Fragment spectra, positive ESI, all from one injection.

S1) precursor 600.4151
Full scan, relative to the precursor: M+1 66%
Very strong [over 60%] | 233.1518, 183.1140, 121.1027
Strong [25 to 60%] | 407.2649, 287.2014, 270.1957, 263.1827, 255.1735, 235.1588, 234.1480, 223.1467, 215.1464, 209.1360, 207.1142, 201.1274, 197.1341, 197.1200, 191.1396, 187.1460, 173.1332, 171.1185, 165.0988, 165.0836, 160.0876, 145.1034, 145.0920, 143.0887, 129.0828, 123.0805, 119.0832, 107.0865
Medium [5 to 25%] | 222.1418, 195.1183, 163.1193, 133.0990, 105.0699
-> Small ions: 121.1027 C9H13+, 107.0865 C8H11+. Eluted at 152 s. CE 20.

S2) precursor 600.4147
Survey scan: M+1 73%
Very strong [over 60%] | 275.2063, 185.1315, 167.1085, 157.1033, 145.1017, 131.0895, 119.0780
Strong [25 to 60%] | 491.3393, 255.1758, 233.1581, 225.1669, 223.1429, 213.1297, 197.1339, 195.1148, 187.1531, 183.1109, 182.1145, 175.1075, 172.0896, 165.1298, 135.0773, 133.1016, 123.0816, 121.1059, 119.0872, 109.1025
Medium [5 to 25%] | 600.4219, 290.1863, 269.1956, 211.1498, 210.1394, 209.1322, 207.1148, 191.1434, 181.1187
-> Small ions: 145.1017 C11H13+, 133.1016 C10H13+, 109.1025 C8H13+. Eluted at 151 s. CE 20.

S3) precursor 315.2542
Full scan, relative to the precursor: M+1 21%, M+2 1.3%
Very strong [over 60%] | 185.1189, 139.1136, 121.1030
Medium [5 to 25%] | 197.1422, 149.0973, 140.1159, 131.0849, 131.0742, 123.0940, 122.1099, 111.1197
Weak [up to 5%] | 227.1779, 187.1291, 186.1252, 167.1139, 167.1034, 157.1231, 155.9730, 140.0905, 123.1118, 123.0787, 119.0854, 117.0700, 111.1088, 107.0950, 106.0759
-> The ion is C18H35O4+. A better scan would help confirm this. Eluted at 138 s. CE 20.
Peak formulas, by exact mass: m/z 121.1030 C9H13+; m/z 131.0849 C10H11+; m/z 149.0973 C10H13O+; m/z 185.1189 C10H17O3+

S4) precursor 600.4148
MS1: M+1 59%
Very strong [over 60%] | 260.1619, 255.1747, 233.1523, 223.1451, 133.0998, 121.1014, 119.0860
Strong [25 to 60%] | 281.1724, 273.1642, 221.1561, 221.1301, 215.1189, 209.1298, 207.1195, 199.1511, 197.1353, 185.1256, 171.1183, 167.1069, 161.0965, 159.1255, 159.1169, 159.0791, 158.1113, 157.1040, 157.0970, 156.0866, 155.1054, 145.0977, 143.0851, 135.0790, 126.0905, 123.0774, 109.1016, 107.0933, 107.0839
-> Small ions: 119.0860 C9H11+, 109.1016 C8H13+. Eluted at 157 s. CE 20.

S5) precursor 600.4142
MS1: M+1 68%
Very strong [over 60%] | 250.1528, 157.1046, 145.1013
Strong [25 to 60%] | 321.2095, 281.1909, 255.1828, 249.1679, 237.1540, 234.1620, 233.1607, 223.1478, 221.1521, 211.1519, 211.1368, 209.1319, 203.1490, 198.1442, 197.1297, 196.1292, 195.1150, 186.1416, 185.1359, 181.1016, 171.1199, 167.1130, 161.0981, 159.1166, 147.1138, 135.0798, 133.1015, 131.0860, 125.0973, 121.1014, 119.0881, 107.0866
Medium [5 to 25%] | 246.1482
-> Small ions: 131.0860 C10H11+, 107.0866 C8H11+. Eluted at 152 s. CE 20.

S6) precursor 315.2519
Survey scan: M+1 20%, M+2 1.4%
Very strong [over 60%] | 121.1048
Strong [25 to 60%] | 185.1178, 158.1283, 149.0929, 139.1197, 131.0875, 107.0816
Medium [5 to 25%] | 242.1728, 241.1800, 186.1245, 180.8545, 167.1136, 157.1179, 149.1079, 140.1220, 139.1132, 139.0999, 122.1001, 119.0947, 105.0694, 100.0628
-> Ion C18H35O4+, likely [M+H]+ of C18H34O4; structure open. Some main peaks are unassigned, so the spectrum may be mixed. Eluted at 140 s. CE 20.

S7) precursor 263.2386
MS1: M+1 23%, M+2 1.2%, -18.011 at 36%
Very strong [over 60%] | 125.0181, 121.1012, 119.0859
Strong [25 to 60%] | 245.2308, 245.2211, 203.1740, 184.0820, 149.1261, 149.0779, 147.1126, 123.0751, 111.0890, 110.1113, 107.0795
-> Ion formula probably C18H31O+. May be an in-source fragment. Some main peaks are unassigned, so the spectrum may be mixed. Eluted at 139 s. CE 20.

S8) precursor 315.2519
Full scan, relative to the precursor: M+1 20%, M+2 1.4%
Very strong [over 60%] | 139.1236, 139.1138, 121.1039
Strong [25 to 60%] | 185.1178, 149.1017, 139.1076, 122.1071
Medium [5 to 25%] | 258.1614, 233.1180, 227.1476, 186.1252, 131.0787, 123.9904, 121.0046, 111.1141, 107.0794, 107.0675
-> The ion is C18H35O4+. A better scan would help confirm this. Some main peaks are unassigned, so the spectrum may be mixed. Eluted at 141 s. CE 20.

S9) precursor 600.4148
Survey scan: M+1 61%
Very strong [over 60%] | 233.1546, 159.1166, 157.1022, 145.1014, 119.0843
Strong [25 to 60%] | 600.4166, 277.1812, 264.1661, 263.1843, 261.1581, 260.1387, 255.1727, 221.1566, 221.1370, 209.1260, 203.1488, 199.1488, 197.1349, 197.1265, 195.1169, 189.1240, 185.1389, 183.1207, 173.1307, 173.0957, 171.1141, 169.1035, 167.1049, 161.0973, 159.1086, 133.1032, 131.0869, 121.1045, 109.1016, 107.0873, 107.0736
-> Small ions: 109.1016 C8H13+, 107.0873 C8H11+. Eluted at 156 s. CE 20.

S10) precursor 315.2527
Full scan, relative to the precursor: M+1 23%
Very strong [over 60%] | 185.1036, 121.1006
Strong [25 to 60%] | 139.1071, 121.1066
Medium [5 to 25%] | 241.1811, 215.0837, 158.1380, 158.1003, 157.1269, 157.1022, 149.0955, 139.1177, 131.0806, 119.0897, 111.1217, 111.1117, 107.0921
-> The ion is C18H35O4+. A better scan would help confirm this. Some main peaks are unassigned, so the spectrum may be mixed. Eluted at 139 s. CE 20.

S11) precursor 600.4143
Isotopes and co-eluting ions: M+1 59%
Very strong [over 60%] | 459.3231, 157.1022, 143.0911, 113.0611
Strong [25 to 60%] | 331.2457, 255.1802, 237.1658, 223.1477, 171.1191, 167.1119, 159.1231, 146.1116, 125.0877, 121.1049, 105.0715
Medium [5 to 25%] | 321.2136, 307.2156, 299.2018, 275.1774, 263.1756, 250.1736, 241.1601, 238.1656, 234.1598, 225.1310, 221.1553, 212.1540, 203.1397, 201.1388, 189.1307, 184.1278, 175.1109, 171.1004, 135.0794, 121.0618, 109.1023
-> Small ions: 113.0611 C6H9O2+, 109.1023 C8H13+. Eluted at 149 s. CE 20.

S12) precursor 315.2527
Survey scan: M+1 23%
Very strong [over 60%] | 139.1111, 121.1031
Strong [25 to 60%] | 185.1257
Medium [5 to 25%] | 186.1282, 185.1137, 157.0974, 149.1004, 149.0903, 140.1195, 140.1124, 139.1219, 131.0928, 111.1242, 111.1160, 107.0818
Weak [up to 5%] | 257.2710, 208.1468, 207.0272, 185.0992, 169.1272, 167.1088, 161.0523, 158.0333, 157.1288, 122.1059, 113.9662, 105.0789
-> The ion is C18H35O4+. Some main peaks are unassigned, so the spectrum may be mixed. Eluted at 140 s. CE 20.

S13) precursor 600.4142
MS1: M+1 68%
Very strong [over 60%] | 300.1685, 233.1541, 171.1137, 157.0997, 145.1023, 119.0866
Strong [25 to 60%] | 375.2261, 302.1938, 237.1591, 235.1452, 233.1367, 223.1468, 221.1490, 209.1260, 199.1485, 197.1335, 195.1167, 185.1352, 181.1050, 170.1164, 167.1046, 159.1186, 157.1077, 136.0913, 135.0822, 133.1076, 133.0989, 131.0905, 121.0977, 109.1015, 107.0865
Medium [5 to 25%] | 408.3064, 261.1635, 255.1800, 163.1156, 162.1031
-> Small ions: 107.0865 C8H11+. Eluted at 152 s. CE 20.

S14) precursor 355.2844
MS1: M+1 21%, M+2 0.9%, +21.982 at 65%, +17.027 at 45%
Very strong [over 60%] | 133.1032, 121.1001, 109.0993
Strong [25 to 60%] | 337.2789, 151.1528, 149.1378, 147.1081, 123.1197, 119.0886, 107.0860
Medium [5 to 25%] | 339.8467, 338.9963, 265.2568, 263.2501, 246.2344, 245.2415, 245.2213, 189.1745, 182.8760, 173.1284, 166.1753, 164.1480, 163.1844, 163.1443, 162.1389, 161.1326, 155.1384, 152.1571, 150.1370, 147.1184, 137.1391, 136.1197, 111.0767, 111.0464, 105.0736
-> Ion formula probably C21H39O4+. Some main peaks are unassigned, so the spectrum may be mixed. Eluted at 138 s. CE 20.

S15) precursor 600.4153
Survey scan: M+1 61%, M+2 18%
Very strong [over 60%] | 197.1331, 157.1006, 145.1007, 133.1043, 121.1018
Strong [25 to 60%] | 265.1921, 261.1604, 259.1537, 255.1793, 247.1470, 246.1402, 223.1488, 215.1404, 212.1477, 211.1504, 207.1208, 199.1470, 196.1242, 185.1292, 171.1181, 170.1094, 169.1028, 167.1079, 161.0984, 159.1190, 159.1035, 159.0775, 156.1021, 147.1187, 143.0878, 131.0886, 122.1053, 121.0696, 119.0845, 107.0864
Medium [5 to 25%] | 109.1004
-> Small ions: 121.1018 C9H13+, 107.0864 C8H11+. Eluted at 155 s. CE 20.

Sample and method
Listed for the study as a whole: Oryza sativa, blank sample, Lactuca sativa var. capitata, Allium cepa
Acquired on: Waters Xevo G2 Q-Tof
This injection: tissue: pericarp; organism: Citrullus lanatus subsp. Vulgaris
Data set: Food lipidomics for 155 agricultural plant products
